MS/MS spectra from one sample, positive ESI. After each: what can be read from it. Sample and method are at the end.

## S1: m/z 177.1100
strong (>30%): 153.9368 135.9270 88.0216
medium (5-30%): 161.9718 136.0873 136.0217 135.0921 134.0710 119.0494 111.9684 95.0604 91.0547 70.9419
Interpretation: Small ions: 95.0604 C5H7N2+. Retention time: 545 s.

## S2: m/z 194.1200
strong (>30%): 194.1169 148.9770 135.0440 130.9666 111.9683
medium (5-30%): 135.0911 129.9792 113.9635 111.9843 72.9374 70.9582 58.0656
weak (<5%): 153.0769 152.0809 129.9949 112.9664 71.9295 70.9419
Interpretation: Likely formula C11H15NO2 ([M+H]+, ion C11H16NO2+). Some main peaks are unassigned, so the spectrum may be mixed. Retention time: 545 s.

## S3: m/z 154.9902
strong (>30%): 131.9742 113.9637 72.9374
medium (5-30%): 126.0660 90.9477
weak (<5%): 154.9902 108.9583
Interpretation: Reads as inorganic or metal-containing ion. (p = 0.80). Retention time: 546 s.

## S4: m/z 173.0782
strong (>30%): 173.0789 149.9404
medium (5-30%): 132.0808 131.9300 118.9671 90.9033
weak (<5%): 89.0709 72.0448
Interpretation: Reads as inorganic or metal-containing ion. (p = 0.80). Retention time: 547 s.

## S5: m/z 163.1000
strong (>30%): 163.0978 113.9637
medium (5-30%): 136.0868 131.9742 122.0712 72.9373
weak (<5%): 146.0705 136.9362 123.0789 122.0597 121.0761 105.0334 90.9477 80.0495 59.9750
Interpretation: Not annotated. Retention time: 547 s.

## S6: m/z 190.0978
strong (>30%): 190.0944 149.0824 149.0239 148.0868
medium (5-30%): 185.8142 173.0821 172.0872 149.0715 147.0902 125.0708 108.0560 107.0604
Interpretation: Neutral losses: H2O to 172.0872, C2H2O to 148.0868. Small ions: 172.0872 C10H10N3+, 149.0824 C7H9N4+, 148.0868 C8H10N3+, 108.0560 C5H6N3+, 107.0604 C6H7N2+. Retention time: 548 s.

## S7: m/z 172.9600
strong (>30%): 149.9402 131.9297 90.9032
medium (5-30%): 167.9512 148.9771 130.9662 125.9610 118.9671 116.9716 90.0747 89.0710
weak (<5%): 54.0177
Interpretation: Reads as inorganic or metal-containing ion. (p = 0.80). Retention time: 550 s.

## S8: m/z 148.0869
strong (>30%): 148.0868 [precursor]
medium (5-30%): 123.9644 107.0602 [C6H7N2+ (loss of C2H3N)]
weak (<5%): 121.0757 [C7H9N2+ (loss of HCN)] 111.0007 108.0556 [C5H6N3+ (loss of C3H4)] 100.1221 80.0498 [C5H6N+ (loss of C3H4N2)] 65.0951
Interpretation: Composition C8H10N3+; not identified further. (p = 1.00). Retention time: 552 s.

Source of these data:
Sample origin: Rattus norvegicus
Acquired on: Q Exactive
Sample: method: C18 reverse phase, positive mode, Q Exactive; setting: site MI; material: cecum; extract: 50% MeOH
Study: CMI - SEED - Cecum Metabolomics
Accession: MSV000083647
